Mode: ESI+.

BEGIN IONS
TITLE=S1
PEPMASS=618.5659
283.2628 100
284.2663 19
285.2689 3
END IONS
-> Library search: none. Formula candidates: C36H76NO6+ 0.36. Retention 626 s.

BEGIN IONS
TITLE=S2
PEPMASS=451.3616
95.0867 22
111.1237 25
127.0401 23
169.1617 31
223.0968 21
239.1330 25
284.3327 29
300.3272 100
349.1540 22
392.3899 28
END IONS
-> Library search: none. No formula scored well. Small ions: 95.0867 C7H11+. Retention 569 s.

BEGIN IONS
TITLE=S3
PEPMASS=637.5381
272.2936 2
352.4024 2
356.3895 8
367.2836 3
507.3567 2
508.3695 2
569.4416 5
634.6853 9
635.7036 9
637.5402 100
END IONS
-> Tentative composition C39H73O6+. Retention 646 s.

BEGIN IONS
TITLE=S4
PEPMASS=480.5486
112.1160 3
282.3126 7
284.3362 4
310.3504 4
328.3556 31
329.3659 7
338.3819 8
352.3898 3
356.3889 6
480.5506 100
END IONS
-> Tentative composition C33H70N+. A better scan would help confirm this. Retention 720 s.

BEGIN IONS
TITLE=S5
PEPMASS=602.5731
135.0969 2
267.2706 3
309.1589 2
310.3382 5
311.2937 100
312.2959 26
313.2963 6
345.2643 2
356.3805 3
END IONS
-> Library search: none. Formula candidates: C36H76NO5+ 0.30. Retention 679 s.

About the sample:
Organism or sample type: Trachymyrmex septentrionalis
Instrument: impact
Preparation in this study: DCM:MeOH 2:1 extraction; UltiMate 3000 UPLC, Kinetex 1.7 um C18 column (50x2.1 mm), Maxis Q-TOF (Bruker) ESI positive MS/MS.
Treatment: Trichoderma sp. JKS1884
Extract: dichloromethane-methanol 2:1
Study: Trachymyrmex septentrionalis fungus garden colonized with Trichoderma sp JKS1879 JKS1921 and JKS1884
Keywords: Fungus garden, Trichoderma
